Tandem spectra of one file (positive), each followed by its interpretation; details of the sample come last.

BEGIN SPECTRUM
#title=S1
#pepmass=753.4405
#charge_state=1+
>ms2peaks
- 55.055 | 24.5 (C4H7+)
- 67.055 | 37.0 (C5H7+)
- 81.070 | 29.3 (C6H9+)
- 83.086 | 37.4 (C6H11+)
- 95.086 | 30.0 (C7H11+)
- 97.101 | 29.8 (C7H13+)
- 107.085 | 26.4 (C8H11+)
- 109.101 | 44.3 (C8H13+)
- 125.096 | 51.2 (C8H13O+)
- 189.112 | 25.4 (C9H17O4+)
- 197.078 | 26.8 (C8H14NaO4+)
- 211.094 | 29.5 (C9H16NaO4+)
- 213.112 | 29.9 (C11H17O4+)
- 227.128 | 55.6 (C12H19O4+)
- 353.231 | 55.4
- 423.194 | 26.1
- 565.333 | 23.6 (C29H50NaO9+)
- 753.438 | 100.0 (C38H66NaO13+ precursor)
END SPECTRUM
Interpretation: C38H66NaO13+; most likely C38H66O13 as [M+Na]+. No structure assigned. Another ion of the same compound would help confirm this. Confidence 0.72. RT = 5.0 min

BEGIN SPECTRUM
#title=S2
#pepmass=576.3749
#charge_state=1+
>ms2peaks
- 55.055 | 17.0 (C4H7+)
- 67.055 | 46.6 (C5H7+)
- 83.086 | 23.2 (C6H11+)
- 97.101 | 67.9 (C7H13+)
- 107.086 | 19.8 (C8H11+)
- 109.101 | 83.6 (C8H13+)
- 125.096 | 100.0 (C8H13O+)
- 171.102 | 21.1 (C9H15O3+)
- 173.117 | 28.7 (C9H17O3+)
- 189.112 | 81.3 (C9H17O4+)
- 227.128 | 81.2 (C12H19O4+)
- 229.143 | 27.6 (C12H21O4+)
- 245.138 | 16.3 (C12H21O5+)
- 369.227 | 52.2 (C20H33O6+)
- 371.243 | 24.5 (C20H35O6+)
- 387.238 | 22.2 (C20H35O7+)
- 399.238 | 57.0 (C21H35O7+)
- 541.337 | 29.1 (C29H49O9+ loss of H2O + NH3)
END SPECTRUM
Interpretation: Tentative composition C29H54NO10+. RT = 5.0 min

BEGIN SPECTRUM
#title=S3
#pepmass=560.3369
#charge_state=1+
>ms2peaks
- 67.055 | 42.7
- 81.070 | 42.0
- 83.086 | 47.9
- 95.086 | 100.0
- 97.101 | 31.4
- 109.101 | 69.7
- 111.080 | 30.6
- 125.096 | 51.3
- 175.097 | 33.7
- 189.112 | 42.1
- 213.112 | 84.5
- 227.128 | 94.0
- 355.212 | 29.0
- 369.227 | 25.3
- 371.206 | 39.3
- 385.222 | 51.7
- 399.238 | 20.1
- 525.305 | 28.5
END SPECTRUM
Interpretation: By mass alone: 109.101 C8H13+, 97.101 C7H13+, 95.086 C7H11+, 83.086 C6H11+, 81.070 C6H9+, 67.055 C5H7+. RT = 5.0 min

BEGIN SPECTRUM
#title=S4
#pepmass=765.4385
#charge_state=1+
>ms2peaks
- 55.055 | 28.0 (C4H7+)
- 67.055 | 47.5 (C5H7+)
- 79.054 | 23.5 (C6H7+)
- 81.070 | 32.5 (C6H9+)
- 83.086 | 42.6 (C6H11+)
- 93.070 | 30.1 (C7H9+)
- 95.086 | 43.4 (C7H11+)
- 97.101 | 53.4 (C7H13+)
- 107.086 | 39.6 (C8H11+)
- 109.101 | 55.5 (C8H13+)
- 111.081 | 32.3 (C7H11O+)
- 125.096 | 84.9 (C8H13O+)
- 175.097 | 25.7 (C8H15O4+)
- 189.112 | 43.9 (C9H17O4+)
- 209.079 | 33.7 (C9H14NaO4+)
- 213.112 | 38.9 (C11H17O4+)
- 227.128 | 100.0 (C12H19O4+)
- 765.437 | 64.3 (C39H66NaO13+ precursor)
END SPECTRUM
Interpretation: Tentative composition C39H66NaO13+. This scan alone may not settle the call. Confidence 0.67. RT = 5.0 min

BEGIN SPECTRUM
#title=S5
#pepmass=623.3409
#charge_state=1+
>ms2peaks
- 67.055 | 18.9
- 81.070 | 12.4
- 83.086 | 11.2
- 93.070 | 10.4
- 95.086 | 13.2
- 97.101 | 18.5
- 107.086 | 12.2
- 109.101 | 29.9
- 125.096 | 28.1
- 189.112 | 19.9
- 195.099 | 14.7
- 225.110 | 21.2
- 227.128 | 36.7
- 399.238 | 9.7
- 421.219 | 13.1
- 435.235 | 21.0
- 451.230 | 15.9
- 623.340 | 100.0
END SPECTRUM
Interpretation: By mass alone: 109.101 C8H13+, 107.086 C8H11+, 97.101 C7H13+, 95.086 C7H11+, 93.070 C7H9+, 83.086 C6H11+, 81.070 C6H9+, 67.055 C5H7+. Ranked ion formulas (unconfirmed): C31H52NaO11+ (100% of fragment height). RT = 5.0 min

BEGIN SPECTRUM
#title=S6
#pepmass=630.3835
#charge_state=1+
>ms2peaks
- 67.055 | 25.2 (C5H7+)
- 81.070 | 14.2 (C6H9+)
- 83.086 | 21.5 (C6H11+)
- 95.086 | 31.2 (C7H11+)
- 97.101 | 29.0 (C7H13+)
- 107.086 | 18.5 (C8H11+)
- 109.101 | 33.4 (C8H13+)
- 125.096 | 43.2 (C8H13O+)
- 135.117 | 18.4 (C10H15+)
- 163.112 | 32.4 (C11H15O+)
- 189.112 | 34.0 (C9H17O4+)
- 193.122 | 14.3 (C12H17O2+)
- 211.133 | 15.2 (C12H19O3+)
- 213.112 | 19.3 (C11H17O4+)
- 227.128 | 100.0 (C12H19O4+)
- 369.227 | 26.6 (C20H33O6+)
- 387.238 | 13.9 (C20H35O7+)
- 425.254 | 14.0 (C23H37O7+)
END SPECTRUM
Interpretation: C32H56NO11+; most likely C32H52O11 as [M+NH4]+. No structure assigned. Confidence 0.73. RT = 5.0 min

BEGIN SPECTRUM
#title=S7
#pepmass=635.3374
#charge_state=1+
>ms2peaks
- 55.055 | 10.0 (C4H7+)
- 67.055 | 19.5 (C5H7+)
- 81.070 | 14.5 (C6H9+)
- 83.086 | 11.4 (C6H11+)
- 93.070 | 10.1 (C7H9+)
- 95.086 | 19.2 (C7H11+)
- 97.101 | 17.7 (C7H13+)
- 107.086 | 13.5 (C8H11+)
- 109.101 | 27.2 (C8H13+)
- 121.101 | 8.1 (C9H13+)
- 125.096 | 23.7 (C8H13O+)
- 163.112 | 9.5 (C11H15O+)
- 189.112 | 17.5 (C9H17O4+)
- 213.112 | 9.6 (C11H17O4+)
- 227.128 | 33.9 (C12H19O4+)
- 249.110 | 44.7 (C12H18NaO4+)
- 447.237 | 14.4
- 635.339 | 100.0 (C32H52NaO11+ precursor)
END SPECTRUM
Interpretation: Tentative composition C32H52NaO11+. Another ion of the same compound would help confirm this. Confidence 0.82. RT = 5.0 min

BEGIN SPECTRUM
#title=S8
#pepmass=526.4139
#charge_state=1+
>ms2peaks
- 71.049 | 40.2 (C4H7O+)
- 81.070 | 49.1 (C6H9+)
- 93.070 | 57.3 (C7H9+)
- 95.086 | 76.3 (C7H11+)
- 107.085 | 84.9 (C8H11+)
- 109.101 | 100.0 (C8H13+)
- 119.086 | 44.4 (C9H11+)
- 121.101 | 55.9 (C9H13+)
- 125.096 | 89.8 (C8H13O+)
- 127.112 | 89.5 (C8H15O+)
- 133.101 | 66.4 (C10H13+)
- 135.117 | 51.2 (C10H15+)
- 143.107 | 57.8 (C8H15O2+)
- 145.101 | 40.7 (C11H13+)
- 147.117 | 50.5 (C11H15+)
- 149.132 | 40.9 (C11H17+)
- 155.107 | 50.6 (C9H15O2+)
- 163.112 | 39.9 (C11H15O+)
END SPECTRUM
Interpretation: C30H56NO6+; most likely C30H52O6 as [M+NH4]+. No structure assigned. Confidence 0.90. RT = 5.0 min

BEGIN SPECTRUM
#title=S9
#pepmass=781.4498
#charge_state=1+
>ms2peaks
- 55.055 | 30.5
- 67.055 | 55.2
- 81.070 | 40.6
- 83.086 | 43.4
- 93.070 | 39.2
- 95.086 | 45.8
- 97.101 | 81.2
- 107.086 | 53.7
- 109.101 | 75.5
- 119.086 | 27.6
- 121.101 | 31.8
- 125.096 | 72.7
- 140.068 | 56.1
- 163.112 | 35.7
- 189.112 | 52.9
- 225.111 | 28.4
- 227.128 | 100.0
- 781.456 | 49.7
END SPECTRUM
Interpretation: By mass alone: 121.101 C9H13+, 119.086 C9H11+, 109.101 C8H13+, 107.086 C8H11+, 97.101 C7H13+, 95.086 C7H11+, 93.070 C7H9+, 83.086 C6H11+, 81.070 C6H9+, 67.055 C5H7+, 55.055 C4H7+. RT = 5.0 min

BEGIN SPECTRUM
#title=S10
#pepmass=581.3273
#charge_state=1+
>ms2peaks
- 55.055 | 5.9 (C4H7+)
- 67.055 | 10.1 (C5H7+)
- 81.070 | 6.2 (C6H9+)
- 83.086 | 7.2 (C6H11+)
- 95.086 | 5.3 (C7H11+)
- 97.101 | 15.2 (C7H13+)
- 107.086 | 8.4 (C8H11+)
- 109.101 | 13.9 (C8H13+)
- 125.096 | 18.8 (C8H13O+)
- 183.099 | 6.0 (C8H16NaO3+)
- 189.112 | 8.6 (C9H17O4+)
- 195.099 | 12.7 (C9H16NaO3+)
- 211.094 | 11.9 (C9H16NaO4+)
- 227.128 | 14.8 (C12H19O4+)
- 393.224 | 22.5 (C20H34NaO6+)
- 409.218 | 15.3 (C20H34NaO7+)
- 421.219 | 10.8 (C21H34NaO7+)
- 581.329 | 100.0 (C29H50NaO10+ precursor)
END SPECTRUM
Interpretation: C29H50NaO10+; most likely C29H50O10 as [M+Na]+. No structure assigned. Another ion of the same compound would help confirm this. Confidence 0.79. RT = 5.0 min

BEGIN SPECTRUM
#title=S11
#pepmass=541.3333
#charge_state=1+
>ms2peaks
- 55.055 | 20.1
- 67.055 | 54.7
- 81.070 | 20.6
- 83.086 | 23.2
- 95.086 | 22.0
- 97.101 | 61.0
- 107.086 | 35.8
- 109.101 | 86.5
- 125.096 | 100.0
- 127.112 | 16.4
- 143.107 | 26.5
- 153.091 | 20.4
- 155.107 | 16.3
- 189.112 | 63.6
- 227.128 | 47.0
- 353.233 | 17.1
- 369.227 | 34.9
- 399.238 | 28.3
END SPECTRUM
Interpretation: By mass alone: 109.101 C8H13+, 107.086 C8H11+, 97.101 C7H13+, 95.086 C7H11+, 83.086 C6H11+, 81.070 C6H9+, 67.055 C5H7+, 55.055 C4H7+. Ranked ion formulas (unconfirmed): C29H49O9+ (100% of fragment height). RT = 5.0 min

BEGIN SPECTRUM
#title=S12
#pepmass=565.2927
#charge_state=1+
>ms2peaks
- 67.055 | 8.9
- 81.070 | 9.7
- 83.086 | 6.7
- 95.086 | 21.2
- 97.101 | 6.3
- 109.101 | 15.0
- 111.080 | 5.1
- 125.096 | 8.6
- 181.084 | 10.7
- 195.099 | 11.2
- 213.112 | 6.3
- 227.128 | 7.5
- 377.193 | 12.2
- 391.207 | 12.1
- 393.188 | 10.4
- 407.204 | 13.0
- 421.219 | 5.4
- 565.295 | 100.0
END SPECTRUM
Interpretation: By mass alone: 109.101 C8H13+, 97.101 C7H13+, 95.086 C7H11+, 83.086 C6H11+, 81.070 C6H9+, 67.055 C5H7+. RT = 5.0 min

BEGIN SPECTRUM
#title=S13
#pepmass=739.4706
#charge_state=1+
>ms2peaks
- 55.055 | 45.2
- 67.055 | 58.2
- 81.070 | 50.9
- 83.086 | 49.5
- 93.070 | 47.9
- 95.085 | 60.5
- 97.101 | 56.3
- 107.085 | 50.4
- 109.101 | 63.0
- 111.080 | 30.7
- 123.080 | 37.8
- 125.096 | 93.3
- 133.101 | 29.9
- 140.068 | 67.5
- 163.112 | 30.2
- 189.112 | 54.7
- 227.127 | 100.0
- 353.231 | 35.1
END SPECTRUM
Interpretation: By mass alone: 133.101 C10H13+, 109.101 C8H13+, 107.085 C8H11+, 97.101 C7H13+, 95.085 C7H11+, 93.070 C7H9+, 83.086 C6H11+, 81.070 C6H9+, 67.055 C5H7+, 55.055 C4H7+. RT = 5.0 min

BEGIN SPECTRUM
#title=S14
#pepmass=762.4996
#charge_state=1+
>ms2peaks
- 55.055 | 9.7 (C4H7+)
- 67.055 | 16.4 (C5H7+)
- 81.070 | 11.2 (C6H9+)
- 83.086 | 12.7 (C6H11+)
- 97.101 | 35.8 (C7H13+)
- 107.086 | 13.8 (C8H11+)
- 109.101 | 16.6 (C8H13+)
- 125.096 | 58.4 (C8H13O+)
- 153.091 | 10.3 (C9H13O2+)
- 171.102 | 13.0 (C9H15O3+)
- 189.112 | 46.0 (C9H17O4+)
- 227.128 | 100.0 (C12H19O4+)
- 228.131 | 11.5
- 277.216 | 11.4 (C18H29O2+)
- 397.222 | 22.3 (C21H33O7+)
- 399.238 | 22.3 (C21H35O7+)
- 415.233 | 23.1 (C21H35O8+)
- 439.269 | 13.3 (C24H39O7+)
END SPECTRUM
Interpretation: C39H72NO13+; most likely C39H68O13 as [M+NH4]+. No structure assigned. Confidence 0.74. RT = 5.0 min

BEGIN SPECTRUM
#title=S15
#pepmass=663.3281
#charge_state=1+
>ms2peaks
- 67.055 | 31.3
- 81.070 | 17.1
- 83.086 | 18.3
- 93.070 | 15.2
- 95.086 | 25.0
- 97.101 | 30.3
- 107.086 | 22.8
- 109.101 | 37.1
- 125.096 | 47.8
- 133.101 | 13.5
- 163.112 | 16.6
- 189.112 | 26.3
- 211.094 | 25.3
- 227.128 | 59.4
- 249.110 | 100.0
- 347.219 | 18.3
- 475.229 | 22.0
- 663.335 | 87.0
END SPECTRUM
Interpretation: By mass alone: 133.101 C10H13+, 109.101 C8H13+, 107.086 C8H11+, 97.101 C7H13+, 95.086 C7H11+, 93.070 C7H9+, 83.086 C6H11+, 81.070 C6H9+, 67.055 C5H7+. RT = 5.0 min

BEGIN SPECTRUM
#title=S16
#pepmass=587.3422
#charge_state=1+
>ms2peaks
- 55.055 | 13.6 (C4H7+)
- 67.055 | 28.7 (C5H7+)
- 81.070 | 10.9 (C6H9+)
- 83.086 | 18.8 (C6H11+)
- 97.101 | 53.2 (C7H13+)
- 107.086 | 17.3 (C8H11+)
- 109.101 | 45.1 (C8H13+)
- 125.096 | 79.7 (C8H13O+)
- 153.091 | 11.8 (C9H13O2+)
- 171.102 | 17.0 (C9H15O3+)
- 173.117 | 10.4 (C9H17O3+)
- 189.112 | 62.7 (C9H17O4+)
- 227.128 | 100.0 (C12H19O4+)
- 228.131 | 11.7
- 381.227 | 14.1 (C21H33O6+)
- 397.221 | 18.3 (C21H33O7+)
- 399.238 | 39.1 (C21H35O7+)
- 415.233 | 16.4 (C21H35O8+)
END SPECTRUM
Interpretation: Tentative composition C30H51O11+. RT = 5.0 min

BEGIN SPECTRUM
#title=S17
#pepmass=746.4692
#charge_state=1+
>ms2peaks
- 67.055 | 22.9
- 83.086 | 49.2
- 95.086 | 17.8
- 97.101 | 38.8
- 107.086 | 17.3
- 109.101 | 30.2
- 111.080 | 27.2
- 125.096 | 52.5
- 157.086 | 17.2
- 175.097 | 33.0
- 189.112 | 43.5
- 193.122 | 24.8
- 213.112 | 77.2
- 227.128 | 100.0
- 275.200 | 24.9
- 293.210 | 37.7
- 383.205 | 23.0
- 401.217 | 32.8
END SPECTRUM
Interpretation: By mass alone: 109.101 C8H13+, 107.086 C8H11+, 97.101 C7H13+, 95.086 C7H11+, 83.086 C6H11+, 67.055 C5H7+. Ranked ion formulas (unconfirmed): C38H68NO13+ (100% of fragment height). RT = 5.0 min

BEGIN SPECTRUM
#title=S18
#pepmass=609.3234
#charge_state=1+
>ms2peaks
- 67.055 | 18.9 (C5H7+)
- 81.070 | 7.8 (C6H9+)
- 83.086 | 7.8 (C6H11+)
- 93.070 | 7.1 (C7H9+)
- 95.085 | 8.2 (C7H11+)
- 97.101 | 13.2 (C7H13+)
- 107.086 | 7.9 (C8H11+)
- 109.101 | 25.6 (C8H13+)
- 125.096 | 24.2 (C8H13O+)
- 163.111 | 6.5 (C11H15O+)
- 189.112 | 14.0 (C9H17O4+)
- 195.099 | 18.6 (C9H16NaO3+)
- 211.094 | 26.8 (C9H16NaO4+)
- 227.128 | 27.6 (C12H19O4+)
- 421.219 | 27.9 (C21H34NaO7+)
- 422.223 | 6.8
- 437.209 | 13.0
- 609.323 | 100.0 (C30H50NaO11+ precursor)
END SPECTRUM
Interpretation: Tentative composition C30H50NaO11+. RT = 5.1 min

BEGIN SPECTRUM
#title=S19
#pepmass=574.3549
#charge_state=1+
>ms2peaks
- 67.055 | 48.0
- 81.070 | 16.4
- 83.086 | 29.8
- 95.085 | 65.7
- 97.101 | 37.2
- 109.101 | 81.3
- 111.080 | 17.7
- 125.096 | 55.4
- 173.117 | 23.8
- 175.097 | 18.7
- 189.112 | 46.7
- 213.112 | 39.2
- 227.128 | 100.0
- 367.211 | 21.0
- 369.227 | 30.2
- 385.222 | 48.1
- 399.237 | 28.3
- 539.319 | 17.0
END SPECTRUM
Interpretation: Mass differences fit H2O + NH3 to 539.319. By mass alone: 109.101 C8H13+, 97.101 C7H13+, 95.085 C7H11+, 83.086 C6H11+, 81.070 C6H9+, 67.055 C5H7+. Ranked ion formulas (unconfirmed): C29H52NO10+ (100% of fragment height). RT = 5.1 min

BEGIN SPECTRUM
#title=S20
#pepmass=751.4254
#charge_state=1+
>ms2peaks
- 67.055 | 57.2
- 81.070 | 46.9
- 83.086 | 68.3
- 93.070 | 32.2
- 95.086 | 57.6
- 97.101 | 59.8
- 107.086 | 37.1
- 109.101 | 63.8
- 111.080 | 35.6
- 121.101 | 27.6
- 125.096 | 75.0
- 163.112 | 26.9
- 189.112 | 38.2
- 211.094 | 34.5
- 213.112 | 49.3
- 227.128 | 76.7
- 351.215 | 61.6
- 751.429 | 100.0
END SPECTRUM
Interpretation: Ranked ion formulas (unconfirmed): C40H63O13+ (92% of fragment height). Top candidate: [M+H]+ of C40H62O13. If C40H63O13+: peaks explained: 351.215 C20H31O5+, 227.128 C12H19O4+, 213.112 C11H17O4+, 189.112 C9H17O4+, 163.112 C11H15O+, 125.096 C8H13O+, 121.101 C9H13+, 111.080 C7H11O+, 109.101 C8H13+, 107.086 C8H11+, 97.101 C7H13+, 95.086 C7H11+, 93.070 C7H9+, 83.086 C6H11+, 81.070 C6H9+, 67.055 C5H7+. RT = 5.1 min

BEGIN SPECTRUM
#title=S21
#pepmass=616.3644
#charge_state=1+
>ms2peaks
- 67.055 | 60.0 (C5H7+)
- 81.070 | 31.9 (C6H9+)
- 83.086 | 42.1 (C6H11+)
- 93.070 | 29.1 (C7H9+)
- 95.086 | 52.0 (C7H11+)
- 97.101 | 45.3 (C7H13+)
- 107.085 | 31.5 (C8H11+)
- 109.101 | 87.1 (C8H13+)
- 125.096 | 62.2 (C8H13O+)
- 133.101 | 38.4 (C10H13+)
- 137.096 | 45.0 (C9H13O+)
- 151.112 | 29.6 (C10H15O+)
- 189.112 | 45.4 (C9H17O4+)
- 213.112 | 51.7 (C11H17O4+)
- 227.128 | 100.0 (C12H19O4+)
- 239.128 | 47.3 (C13H19O4+)
- 253.143 | 46.7 (C14H21O4+)
- 411.238 | 31.0 (C22H35O7+)
END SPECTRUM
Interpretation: Tentative composition C31H54NO11+. Confidence 0.59. RT = 5.1 min

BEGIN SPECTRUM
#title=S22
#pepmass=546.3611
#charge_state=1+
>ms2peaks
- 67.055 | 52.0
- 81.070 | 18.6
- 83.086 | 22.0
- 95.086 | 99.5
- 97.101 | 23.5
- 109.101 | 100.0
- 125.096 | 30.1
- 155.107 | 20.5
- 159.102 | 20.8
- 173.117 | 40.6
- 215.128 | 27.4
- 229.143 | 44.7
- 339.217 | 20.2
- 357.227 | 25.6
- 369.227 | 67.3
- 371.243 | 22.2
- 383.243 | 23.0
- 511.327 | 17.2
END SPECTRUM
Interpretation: Mass differences fit H2O + NH3 to 511.327. By mass alone: 159.102 C8H15O3+, 109.101 C8H13+, 97.101 C7H13+, 95.086 C7H11+, 83.086 C6H11+, 81.070 C6H9+, 67.055 C5H7+. Ranked ion formulas (unconfirmed): C28H52NO9+ (100% of fragment height). RT = 5.1 min

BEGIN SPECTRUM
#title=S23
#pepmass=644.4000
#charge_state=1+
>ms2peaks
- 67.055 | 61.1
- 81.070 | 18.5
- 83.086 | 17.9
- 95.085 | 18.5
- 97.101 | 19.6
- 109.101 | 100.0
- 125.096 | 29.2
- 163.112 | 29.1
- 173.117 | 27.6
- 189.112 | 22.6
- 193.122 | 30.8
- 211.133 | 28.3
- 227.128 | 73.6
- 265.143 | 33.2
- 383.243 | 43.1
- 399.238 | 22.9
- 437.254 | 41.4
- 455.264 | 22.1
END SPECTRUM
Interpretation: By mass alone: 173.117 C9H17O3+, 109.101 C8H13+, 97.101 C7H13+, 95.085 C7H11+, 83.086 C6H11+, 81.070 C6H9+, 67.055 C5H7+. Ranked ion formulas (unconfirmed): C33H58NO11+ (100% of fragment height). RT = 5.1 min

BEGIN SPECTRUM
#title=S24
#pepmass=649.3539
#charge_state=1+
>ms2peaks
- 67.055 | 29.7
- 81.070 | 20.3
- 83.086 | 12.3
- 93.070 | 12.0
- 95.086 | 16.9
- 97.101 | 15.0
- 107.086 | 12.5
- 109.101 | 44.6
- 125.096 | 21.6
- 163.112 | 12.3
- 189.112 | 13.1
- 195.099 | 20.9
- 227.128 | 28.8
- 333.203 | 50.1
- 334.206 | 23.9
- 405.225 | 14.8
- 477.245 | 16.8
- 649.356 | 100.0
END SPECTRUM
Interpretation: By mass alone: 109.101 C8H13+, 107.086 C8H11+, 97.101 C7H13+, 95.086 C7H11+, 93.070 C7H9+, 83.086 C6H11+, 81.070 C6H9+, 67.055 C5H7+. RT = 5.1 min

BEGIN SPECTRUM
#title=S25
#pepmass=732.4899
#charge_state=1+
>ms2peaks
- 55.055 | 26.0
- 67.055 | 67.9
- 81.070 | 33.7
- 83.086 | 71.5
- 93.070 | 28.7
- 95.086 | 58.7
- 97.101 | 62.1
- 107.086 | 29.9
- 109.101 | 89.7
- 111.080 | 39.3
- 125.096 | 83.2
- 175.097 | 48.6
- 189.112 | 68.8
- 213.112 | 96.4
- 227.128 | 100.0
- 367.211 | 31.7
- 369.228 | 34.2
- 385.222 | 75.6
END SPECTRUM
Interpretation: By mass alone: 109.101 C8H13+, 107.086 C8H11+, 97.101 C7H13+, 95.086 C7H11+, 93.070 C7H9+, 83.086 C6H11+, 81.070 C6H9+, 67.055 C5H7+, 55.055 C4H7+. Ranked ion formulas (unconfirmed): C38H70NO12+ (100% of fragment height). RT = 5.1 min

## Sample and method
Organism: Mus musculus
Mass spectrometer: Q Exactive
Preparation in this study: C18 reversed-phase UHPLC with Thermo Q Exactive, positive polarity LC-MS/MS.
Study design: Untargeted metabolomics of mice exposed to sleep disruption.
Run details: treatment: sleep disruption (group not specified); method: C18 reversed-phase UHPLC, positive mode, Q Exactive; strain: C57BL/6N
Study: ONR MouseStudy
Tags: Sleep disruption
